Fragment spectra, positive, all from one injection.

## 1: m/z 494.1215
494.1227 24 C21H24N3O9S+ (precursor)
431.0918 5 C20H19N2O7S+ loss of CH5NO2
419.0905 13 C19H19N2O7S+ loss of C2H5NO2
365.0803 23 C16H17N2O6S+ loss of C5H7NO3
349.0640 6
348.0710 17
347.0697 100 C16H15N2O5S+ loss of C5H9NO4
273.0223 8
262.0532 31
246.0305 8
245.0274 53
244.0410 42
228.0654 5
219.0109 15 C11H7O3S+
216.0652 26
210.0550 5
204.0670 6
191.0181 6 C6H7O7+
189.0566 10
145.0601 4 C5H9N2O3+
130.0502 5 C5H8NO3+
84.0441 26 C4H6NO+
Call: [M+H]+ of C21H23N3O9S; a weak lead is CC1=C(SCC(NC(=O)CCC(N)C(=O)O)C(=O)NCC(=O)O)C(=O)c2c(O)cccc2C1=O or something close to it. Class: Carboxylic acids and derivatives. Estimated probability 0.50. tR 6.4 min.
Candidates for C21H23N3O9S [M+H]+, with the chance of each: CC1=C(SCC(NC(=O)CCC(N)C(=O)O)C(=O)NCC(=O)O)C(=O)c2c(O)cccc2C1=O 50%; something else 50%

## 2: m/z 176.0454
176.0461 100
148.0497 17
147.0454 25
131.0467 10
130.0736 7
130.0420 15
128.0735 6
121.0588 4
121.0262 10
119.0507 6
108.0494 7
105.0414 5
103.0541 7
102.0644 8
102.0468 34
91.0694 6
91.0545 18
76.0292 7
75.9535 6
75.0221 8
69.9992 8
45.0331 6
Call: Best ion formula, uncertain: C8H6N3O2+. A better scan would help confirm this. tR 6.4 min.

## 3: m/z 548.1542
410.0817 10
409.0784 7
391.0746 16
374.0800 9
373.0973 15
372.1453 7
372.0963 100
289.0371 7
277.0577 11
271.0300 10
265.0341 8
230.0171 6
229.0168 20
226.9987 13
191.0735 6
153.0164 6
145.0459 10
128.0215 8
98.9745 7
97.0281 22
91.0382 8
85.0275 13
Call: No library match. No confident formula. Low-mass fragments fit 91.0382 C3H7O3+, 85.0275 C4H5O2+. tR 6.4 min.

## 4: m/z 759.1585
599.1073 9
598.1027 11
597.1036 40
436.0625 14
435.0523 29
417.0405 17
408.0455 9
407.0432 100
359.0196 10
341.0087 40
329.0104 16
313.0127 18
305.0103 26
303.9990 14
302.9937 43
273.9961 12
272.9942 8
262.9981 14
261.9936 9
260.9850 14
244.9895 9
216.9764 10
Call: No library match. No confident formula. Mass differences fit C6H10O5 to 597.1036, C12H20O10 to 435.0523. tR 6.4 min.

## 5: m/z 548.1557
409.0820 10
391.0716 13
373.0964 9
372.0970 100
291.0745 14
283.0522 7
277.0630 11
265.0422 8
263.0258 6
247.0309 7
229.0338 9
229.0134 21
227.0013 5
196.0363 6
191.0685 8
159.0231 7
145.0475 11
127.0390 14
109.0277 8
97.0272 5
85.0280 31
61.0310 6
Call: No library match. No confident formula. Low-mass fragments fit 127.0390 C6H7O3+, 85.0280 C4H5O2+. tR 6.4 min.

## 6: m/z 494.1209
494.1209 30 C21H24N3O9S+ (precursor)
419.0874 21 C19H19N2O7S+ loss of C2H5NO2
365.0756 19 C19H13N2O6+ loss of C2H11NO3S
349.0675 9
348.0678 14
347.0672 100
273.0207 6 C14H9O4S+
263.0550 6
262.0522 27 C13H12NO3S+
246.0295 12
245.0263 46 C13H9O3S+
244.0413 54
219.0104 23 C11H7O3S+
217.0318 8 C12H9O2S+
216.0647 19
212.0680 8 C5H14N3O4S+
212.0466 9
210.0536 11
204.0648 6 C11H10NO3+
129.0653 9 C5H9N2O2+
84.0439 13 C4H6NO+
83.0593 6 C4H7N2+
Call: C21H24N3O9S+; most likely C21H23N3O9S as [M+H]+. No structure assigned. Class: Carboxylic acids and derivatives. Estimated probability 0.80. tR 6.4 min.
Candidates for C21H23N3O9S [M+H]+, with the chance of each: CC1=C(SCC(NC(=O)CCC(N)C(=O)O)C(=O)NCC(=O)O)C(=O)c2c(O)cccc2C1=O 50%; something else 50%

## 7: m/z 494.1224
494.1227 22 C21H24N3O9S+ (precursor)
420.0987 8
419.0859 16
365.0801 15 C16H17N2O6S+ loss of C5H7NO3
348.0740 24
347.0695 100 C16H15N2O5S+ loss of C5H9NO4
274.0213 9 C6H12NO9S+
273.0174 10 C9H9N2O6S+
262.0532 20
246.0798 9
245.0274 62
244.0654 18 C6H14NO9+
244.0407 44
230.0793 8
228.0639 13
219.0130 10 C7H7O8+
217.0300 12
216.0648 21
204.0650 9 C11H10NO3+
192.0214 9 C8H6N3OS+
185.0714 8 C11H9N2O+
84.0443 15 C4H6NO+
Call: C21H24N3O9S+; most likely C21H23N3O9S as [M+H]+. No structure assigned. Class: Carboxylic acids and derivatives. Estimated probability 0.77. tR 6.4 min.
Candidates for C21H23N3O9S [M+H]+, with the chance of each: CC1=C(SCC(NC(=O)CCC(N)C(=O)O)C(=O)NCC(=O)O)C(=O)c2c(O)cccc2C1=O 50%; something else 50%

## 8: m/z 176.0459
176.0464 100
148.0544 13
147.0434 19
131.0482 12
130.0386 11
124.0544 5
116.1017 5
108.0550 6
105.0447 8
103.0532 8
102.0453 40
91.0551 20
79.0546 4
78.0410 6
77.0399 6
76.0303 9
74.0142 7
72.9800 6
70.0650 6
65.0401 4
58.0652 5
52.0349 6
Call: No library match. Tentative formulas, best first: C6H11NO3P+ 0.24. Mass differences fit C2H2O3 to 102.0453. Low-mass fragments fit 103.0532 C8H7+, 79.0546 C6H7+, 70.0650 C4H8N+, 58.0652 C3H8N+. tR 6.4 min.

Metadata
Species: Nepenthes x ventrata
Instrument: Bruker Daltonics maXis series
Study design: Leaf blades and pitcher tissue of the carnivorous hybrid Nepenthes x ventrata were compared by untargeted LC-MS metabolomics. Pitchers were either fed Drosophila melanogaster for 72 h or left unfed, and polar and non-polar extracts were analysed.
Extract: polar (methanol buffer)
Time: 72 h
Treatment: fed Drosophila melanogaster
Method: concentrated injection, positive mode
Material: pitcher tissue
Project: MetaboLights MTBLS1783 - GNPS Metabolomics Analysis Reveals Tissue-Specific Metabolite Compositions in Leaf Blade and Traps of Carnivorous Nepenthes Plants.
Tags: GNPS Metabolomics MetaboLights
